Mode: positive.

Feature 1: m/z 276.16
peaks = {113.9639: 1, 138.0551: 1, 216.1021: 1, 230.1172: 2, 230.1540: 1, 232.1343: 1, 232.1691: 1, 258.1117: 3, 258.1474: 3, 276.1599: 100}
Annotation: Low-mass fragments fit 138.0551 C7H8NO2+. Formula: undetermined. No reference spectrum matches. RT = 0.7 min

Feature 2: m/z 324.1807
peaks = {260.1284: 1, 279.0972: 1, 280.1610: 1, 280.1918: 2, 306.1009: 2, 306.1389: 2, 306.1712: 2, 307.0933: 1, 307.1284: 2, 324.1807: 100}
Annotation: Formula: undetermined. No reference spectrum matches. RT = 0.7 min

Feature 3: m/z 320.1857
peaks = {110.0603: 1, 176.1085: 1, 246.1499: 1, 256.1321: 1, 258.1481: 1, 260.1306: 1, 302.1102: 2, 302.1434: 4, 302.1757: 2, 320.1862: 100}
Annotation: Low-mass fragments fit 110.0603 C6H8NO+. Formula: undetermined. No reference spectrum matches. RT = 0.7 min

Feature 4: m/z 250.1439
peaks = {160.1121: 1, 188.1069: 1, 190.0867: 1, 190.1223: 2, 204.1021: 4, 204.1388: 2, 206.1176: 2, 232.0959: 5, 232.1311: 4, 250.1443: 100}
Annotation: Low-mass fragments fit 160.1121 C11H14N+. Formula: undetermined. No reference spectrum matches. RT = 0.7 min

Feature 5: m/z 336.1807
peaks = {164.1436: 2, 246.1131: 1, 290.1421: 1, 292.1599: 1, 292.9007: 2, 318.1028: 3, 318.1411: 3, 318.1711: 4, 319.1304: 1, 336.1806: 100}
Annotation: Low-mass fragments fit 164.1436 C11H18N+. Formula: undetermined. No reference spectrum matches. RT = 0.7 min

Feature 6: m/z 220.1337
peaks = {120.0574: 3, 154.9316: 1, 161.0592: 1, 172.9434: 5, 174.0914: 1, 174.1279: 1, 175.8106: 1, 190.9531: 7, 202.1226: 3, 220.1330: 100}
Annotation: Low-mass fragments fit 174.1279 C12H16N+. Formula: undetermined. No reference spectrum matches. RT = 0.7 min

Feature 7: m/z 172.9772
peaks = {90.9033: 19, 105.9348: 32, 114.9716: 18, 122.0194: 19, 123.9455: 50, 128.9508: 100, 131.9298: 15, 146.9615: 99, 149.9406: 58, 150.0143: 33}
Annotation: Likely inorganic or metal-containing ion. Estimated probability 0.80. RT = 0.8 min

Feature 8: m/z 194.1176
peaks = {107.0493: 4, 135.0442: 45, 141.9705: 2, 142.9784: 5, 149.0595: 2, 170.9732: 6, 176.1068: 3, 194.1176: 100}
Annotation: Low-mass fragments fit 107.0493 C7H7O+. Formula: undetermined. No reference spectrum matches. RT = 1.3 min

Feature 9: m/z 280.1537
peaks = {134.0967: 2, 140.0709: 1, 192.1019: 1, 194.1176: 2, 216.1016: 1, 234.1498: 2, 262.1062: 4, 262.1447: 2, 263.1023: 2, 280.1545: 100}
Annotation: Low-mass fragments fit 140.0709 C7H10NO2+, 134.0967 C9H12N+. Formula: undetermined. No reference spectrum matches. RT = 1.7 min

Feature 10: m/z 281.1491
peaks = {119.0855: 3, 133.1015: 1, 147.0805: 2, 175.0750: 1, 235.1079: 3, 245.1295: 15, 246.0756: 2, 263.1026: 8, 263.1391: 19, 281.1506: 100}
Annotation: Low-mass fragments fit 133.1015 C10H13+, 119.0855 C9H11+. Formula: undetermined. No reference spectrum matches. RT = 1.7 min

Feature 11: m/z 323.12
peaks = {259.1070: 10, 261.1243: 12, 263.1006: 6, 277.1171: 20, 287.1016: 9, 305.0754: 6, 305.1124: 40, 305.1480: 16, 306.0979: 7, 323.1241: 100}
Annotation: Formula: undetermined. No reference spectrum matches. RT = 1.8 min

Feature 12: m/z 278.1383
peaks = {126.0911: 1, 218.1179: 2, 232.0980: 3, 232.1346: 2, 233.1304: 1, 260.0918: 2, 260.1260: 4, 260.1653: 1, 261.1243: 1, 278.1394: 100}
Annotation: Low-mass fragments fit 126.0911 C7H12NO+. Formula: undetermined. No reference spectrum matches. RT = 1.8 min

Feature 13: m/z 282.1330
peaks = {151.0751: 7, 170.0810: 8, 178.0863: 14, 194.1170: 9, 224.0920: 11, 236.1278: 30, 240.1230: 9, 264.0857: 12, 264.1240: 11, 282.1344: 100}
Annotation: Formula: undetermined. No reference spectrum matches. RT = 1.9 min

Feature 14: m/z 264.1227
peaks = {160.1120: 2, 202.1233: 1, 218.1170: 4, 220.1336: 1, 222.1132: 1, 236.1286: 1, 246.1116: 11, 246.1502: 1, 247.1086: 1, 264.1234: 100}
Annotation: Low-mass fragments fit 160.1120 C11H14N+. Formula: undetermined. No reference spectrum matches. RT = 1.9 min

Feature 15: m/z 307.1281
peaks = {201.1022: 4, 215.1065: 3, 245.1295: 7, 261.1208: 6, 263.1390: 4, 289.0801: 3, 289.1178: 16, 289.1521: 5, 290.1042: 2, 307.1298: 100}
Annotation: Formula: undetermined. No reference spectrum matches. RT = 1.9 min

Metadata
Source given for the study: environmental samples
Instrument: Q Exactive
Preparation in this study: Seawater extracted by PPL solid-phase extraction, eluted with 100% methanol; reverse-phase C18 LC-MS/MS on a Q Exactive in positive electrospray mode.
Latitude and longitude as deposited: 34.85 N, 121.41 W
Extract: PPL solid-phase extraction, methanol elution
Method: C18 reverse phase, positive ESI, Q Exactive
Material: seawater dissolved organic matter
Study: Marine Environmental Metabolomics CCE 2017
Tags: Metabolomics, Dissolved Organic Matter, DOM, Environmental Metabolomics
